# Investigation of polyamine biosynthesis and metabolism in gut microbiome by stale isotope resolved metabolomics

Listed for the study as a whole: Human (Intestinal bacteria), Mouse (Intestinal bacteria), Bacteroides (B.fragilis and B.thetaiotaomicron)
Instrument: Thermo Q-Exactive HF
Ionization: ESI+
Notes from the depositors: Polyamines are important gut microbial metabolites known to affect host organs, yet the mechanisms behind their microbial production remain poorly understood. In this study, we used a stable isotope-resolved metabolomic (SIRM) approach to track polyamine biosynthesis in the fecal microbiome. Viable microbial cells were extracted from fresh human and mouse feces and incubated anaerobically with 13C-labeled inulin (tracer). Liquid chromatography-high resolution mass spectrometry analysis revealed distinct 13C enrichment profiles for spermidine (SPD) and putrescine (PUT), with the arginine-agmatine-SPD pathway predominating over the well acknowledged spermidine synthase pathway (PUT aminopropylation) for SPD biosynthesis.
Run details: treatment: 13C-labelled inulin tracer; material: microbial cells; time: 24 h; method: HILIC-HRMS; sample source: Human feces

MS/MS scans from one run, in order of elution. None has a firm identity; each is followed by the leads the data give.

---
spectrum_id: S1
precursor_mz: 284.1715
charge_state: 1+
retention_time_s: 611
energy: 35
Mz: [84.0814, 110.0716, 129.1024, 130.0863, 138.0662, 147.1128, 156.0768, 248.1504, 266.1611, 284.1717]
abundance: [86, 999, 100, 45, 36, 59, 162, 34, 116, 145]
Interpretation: Tentatively Histidinyl-Lysine, NCCCCC(NC(=O)C(N)Cc1c[nH]cn1)C(=O)O or a related isomer (C12H21N5O3, [M+H]+). Class: Carboxylic acids and derivatives. Estimated probability 0.54.
Ranked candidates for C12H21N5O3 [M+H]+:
Histidinyl-Lysine, NCCCCC(NC(=O)C(N)Cc1c[nH]cn1)C(=O)O (0.54)
something else (0.46)
Peak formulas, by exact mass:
284.1717 = precursor
266.1611 = C12H20N5O2+
156.0768 = C6H10N3O2+
147.1128 = C6H15N2O2+
130.0863 = C6H12NO2+
129.1024 = C6H13N2O+
110.0716 = C5H8N3+
84.0814 = C5H10N+

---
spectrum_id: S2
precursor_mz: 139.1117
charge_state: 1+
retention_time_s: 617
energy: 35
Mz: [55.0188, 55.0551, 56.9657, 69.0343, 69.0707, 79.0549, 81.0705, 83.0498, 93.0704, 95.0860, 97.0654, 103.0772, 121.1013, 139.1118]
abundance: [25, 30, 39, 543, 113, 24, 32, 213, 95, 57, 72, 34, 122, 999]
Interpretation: Tentatively Isophorone, CC1=CC(=O)CC(C)(C)C1 (C9H14O, [M+H]+). Class: Organooxygen compounds. Estimated probability 0.50.
Ranked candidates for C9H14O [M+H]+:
Isophorone, CC1=CC(=O)CC(C)(C)C1 (0.50)
4-ethyl-3,4-dimethylcyclopent-2-en-1-one, CCC1(C)CC(=O)C=C1C (0.08)
2-ethylidene-4,4-dimethylcyclopentan-1-one, CC=C1CC(C)(C)CC1=O (0.05)
5-ethyl-3-methylcyclohex-2-en-1-one, CCC1CC(=O)C=C(C)C1 (0.04)
3,6-dimethylcyclohept-2-en-1-one, CC1=CC(=O)CC(C)CC1 (0.04)
something else (0.29)
Peak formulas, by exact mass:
139.1118 = precursor
121.1013 = C9H13+
97.0654 = C6H9O+
95.0860 = C7H11+
93.0704 = C7H9+
83.0498 = C5H7O+
81.0705 = C6H9+
79.0549 = C6H7+
69.0707 = C5H9+
69.0343 = C4H5O+
55.0551 = C4H7+
55.0188 = C3H3O+

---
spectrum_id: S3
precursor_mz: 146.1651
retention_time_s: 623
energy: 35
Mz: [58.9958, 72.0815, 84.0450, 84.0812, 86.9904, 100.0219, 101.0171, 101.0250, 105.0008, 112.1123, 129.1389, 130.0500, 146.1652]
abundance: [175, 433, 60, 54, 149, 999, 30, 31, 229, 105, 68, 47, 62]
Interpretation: The ion is C7H20N3+. Some main peaks are unassigned, so the spectrum may be mixed. The spectrum may be mixed.

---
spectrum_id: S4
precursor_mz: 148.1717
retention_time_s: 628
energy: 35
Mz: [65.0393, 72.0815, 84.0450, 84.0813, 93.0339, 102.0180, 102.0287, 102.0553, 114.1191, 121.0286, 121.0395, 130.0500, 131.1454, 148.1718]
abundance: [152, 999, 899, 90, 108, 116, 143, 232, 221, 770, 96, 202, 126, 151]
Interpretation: The ion is C7H20N3+. The selected precursor is its M+2 isotope peak. The spectrum may be mixed.

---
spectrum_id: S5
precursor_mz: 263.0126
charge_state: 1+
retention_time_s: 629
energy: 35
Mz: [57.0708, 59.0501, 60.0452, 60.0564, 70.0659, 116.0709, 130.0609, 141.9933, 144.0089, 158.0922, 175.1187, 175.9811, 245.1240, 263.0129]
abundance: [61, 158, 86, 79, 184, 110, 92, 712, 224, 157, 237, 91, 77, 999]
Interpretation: [M+Na]+ of C6H12N2O4S2, probably Cystine, NC(CSSCC(N)C(=O)O)C(=O)O. Class: Carboxylic acids and derivatives. This ion alone may not settle the call. Estimated probability 0.85.
Peak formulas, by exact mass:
263.0129 = precursor
175.9811 = C3H7NNaO2S2+
144.0089 = C3H7NNaO2S+
141.9933 = C3H5NNaO2S+
116.0709 = C5H10NO2+
70.0659 = C4H8N+
60.0452 = C2H6NO+
59.0501 = C3H7O+
57.0708 = C4H9+

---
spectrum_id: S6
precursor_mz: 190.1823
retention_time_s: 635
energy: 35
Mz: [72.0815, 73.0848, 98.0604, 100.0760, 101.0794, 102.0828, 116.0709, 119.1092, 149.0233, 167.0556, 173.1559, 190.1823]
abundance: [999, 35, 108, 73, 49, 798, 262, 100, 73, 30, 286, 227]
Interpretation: Neutral losses: NH3 to 173.1559.

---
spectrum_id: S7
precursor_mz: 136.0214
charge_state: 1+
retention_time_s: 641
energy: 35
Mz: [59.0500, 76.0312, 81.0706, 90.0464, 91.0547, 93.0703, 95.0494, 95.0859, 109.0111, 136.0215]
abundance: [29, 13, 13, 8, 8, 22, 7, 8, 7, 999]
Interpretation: Ion formula probably C7H6NS+. This spectrum alone may not be enough to confirm it.

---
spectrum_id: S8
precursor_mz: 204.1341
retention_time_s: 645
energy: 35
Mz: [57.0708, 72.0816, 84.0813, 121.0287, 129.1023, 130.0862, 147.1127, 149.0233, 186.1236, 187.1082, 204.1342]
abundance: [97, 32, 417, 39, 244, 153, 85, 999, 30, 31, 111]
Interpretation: Likely formula C8H17N3O3 ([M+H]+, ion C8H18N3O3+). Some main peaks are unassigned, so the spectrum may be mixed.

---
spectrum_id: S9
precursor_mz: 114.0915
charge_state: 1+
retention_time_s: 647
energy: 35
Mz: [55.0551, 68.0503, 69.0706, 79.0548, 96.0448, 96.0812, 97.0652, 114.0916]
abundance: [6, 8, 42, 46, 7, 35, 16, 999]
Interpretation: Likely Caprolactam, OC1=NCCCCC1 or a close isomer (C6H11NO, [M+H]+). Estimated probability 0.74.
Ranked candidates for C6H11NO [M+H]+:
Caprolactam, OC1=NCCCCC1 (0.36)
Cyclohexanone oxime, ON=C1CCCCC1 (0.07)
something else (0.57)
Peak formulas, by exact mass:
114.0916 = precursor
97.0652 = C6H9O+
96.0812 = C6H10N+
79.0548 = C6H7+
69.0706 = C5H9+
68.0503 = C4H6N+
55.0551 = C4H7+

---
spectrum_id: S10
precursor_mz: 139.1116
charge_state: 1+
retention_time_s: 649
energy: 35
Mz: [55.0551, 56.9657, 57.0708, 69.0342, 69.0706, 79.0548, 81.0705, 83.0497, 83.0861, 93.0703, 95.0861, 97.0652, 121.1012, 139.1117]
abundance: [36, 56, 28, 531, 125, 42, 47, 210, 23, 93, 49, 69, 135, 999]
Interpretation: Tentatively Isophorone, CC1=CC(=O)CC(C)(C)C1 (C9H14O, [M+H]+). Class: Organooxygen compounds. Estimated probability 0.51.
Ranked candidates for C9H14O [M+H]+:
Isophorone, CC1=CC(=O)CC(C)(C)C1 (0.51)
4-ethyl-3,4-dimethylcyclopent-2-en-1-one, CCC1(C)CC(=O)C=C1C (0.08)
2-ethylidene-4,4-dimethylcyclopentan-1-one, CC=C1CC(C)(C)CC1=O (0.05)
5-ethyl-3-methylcyclohex-2-en-1-one, CCC1CC(=O)C=C(C)C1 (0.04)
3,6-dimethylcyclohept-2-en-1-one, CC1=CC(=O)CC(C)CC1 (0.04)
something else (0.28)
Peak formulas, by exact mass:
139.1117 = precursor
121.1012 = C9H13+
97.0652 = C6H9O+
95.0861 = C7H11+
93.0703 = C7H9+
83.0861 = C6H11+
83.0497 = C5H7O+
81.0705 = C6H9+
79.0548 = C6H7+
69.0706 = C5H9+
69.0342 = C4H5O+
57.0708 = C4H9+
55.0551 = C4H7+

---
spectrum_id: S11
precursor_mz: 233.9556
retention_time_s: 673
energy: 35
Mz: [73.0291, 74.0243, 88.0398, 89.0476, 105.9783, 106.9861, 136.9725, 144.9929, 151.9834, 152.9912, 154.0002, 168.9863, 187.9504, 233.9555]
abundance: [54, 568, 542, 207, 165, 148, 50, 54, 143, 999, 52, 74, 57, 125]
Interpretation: Likely formula C3H7NO5S3 ([M+H]+, ion C3H8NO5S3+). Class: Carboxylic acids and derivatives. Estimated probability 0.73.
Peak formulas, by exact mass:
233.9555 = precursor
187.9504 = C2H6NO3S3+
154.0002 = C3H8NO2S2+
151.9834 = C3H6NO2S2+
136.9725 = C3H5O2S2+
88.0398 = C3H6NO2+
74.0243 = C2H4NO2+
73.0291 = C3H5O2+

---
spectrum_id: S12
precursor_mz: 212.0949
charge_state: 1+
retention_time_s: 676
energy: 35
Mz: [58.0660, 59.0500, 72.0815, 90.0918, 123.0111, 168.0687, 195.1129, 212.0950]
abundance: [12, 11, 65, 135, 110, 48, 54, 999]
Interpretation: The ion is C7H18NO4S+. Class: Organic sulfonic acids and derivatives. Estimated probability 1.00.
Ranked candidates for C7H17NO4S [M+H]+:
C[N+](C)(CCO)CCCS(=O)(=O)[O-] (0.30)
something else (0.70)
Peak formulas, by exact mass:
212.0950 = precursor
168.0687 = C5H14NO3S+
123.0111 = C3H7O3S+
90.0918 = C4H12NO+
72.0815 = C4H10N+
59.0500 = C3H7O+
58.0660 = C3H8N+

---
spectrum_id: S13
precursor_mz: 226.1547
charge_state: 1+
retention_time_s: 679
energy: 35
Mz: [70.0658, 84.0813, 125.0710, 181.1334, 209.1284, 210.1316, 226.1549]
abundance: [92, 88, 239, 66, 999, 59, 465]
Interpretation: Likely formula C11H19N3O2 ([M+H]+, ion C11H20N3O2+). Class: Carboxylic acids and derivatives. Estimated probability 0.82.
Ranked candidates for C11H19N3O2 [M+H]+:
NCCCCC1NC(=O)C2CCCN2C1=O (0.30)
something else (0.70)
Peak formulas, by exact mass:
226.1549 = precursor
209.1284 = C11H17N2O2+
181.1334 = C10H17N2O+
125.0710 = C6H9N2O+
84.0813 = C5H10N+
70.0658 = C4H8N+

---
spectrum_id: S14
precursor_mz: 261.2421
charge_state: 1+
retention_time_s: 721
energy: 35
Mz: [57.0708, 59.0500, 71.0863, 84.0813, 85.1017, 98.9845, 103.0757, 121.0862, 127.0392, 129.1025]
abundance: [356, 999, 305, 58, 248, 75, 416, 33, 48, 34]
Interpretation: Tentatively 1-[2-(2-methoxyethoxy)ethoxy]decane, CCCCCCCCCCOCCOCCOC or a related isomer (C15H32O3, [M+H]+). Class: Organooxygen compounds. Estimated probability 0.51.
Ranked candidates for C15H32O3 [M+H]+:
1-[2-(2-methoxyethoxy)ethoxy]decane, CCCCCCCCCCOCCOCCOC (0.32)
something else (0.68)
Peak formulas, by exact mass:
103.0757 = C5H11O2+
85.1017 = C6H13+
71.0863 = C5H11+
59.0500 = C3H7O+
57.0708 = C4H9+

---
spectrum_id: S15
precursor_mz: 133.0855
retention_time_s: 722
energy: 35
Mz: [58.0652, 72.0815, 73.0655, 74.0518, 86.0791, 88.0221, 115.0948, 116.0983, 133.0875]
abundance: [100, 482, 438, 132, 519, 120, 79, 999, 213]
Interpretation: Likely formula C6H12O3 ([M+H]+, ion C6H13O3+). Some main peaks are unassigned, so the spectrum may be mixed.
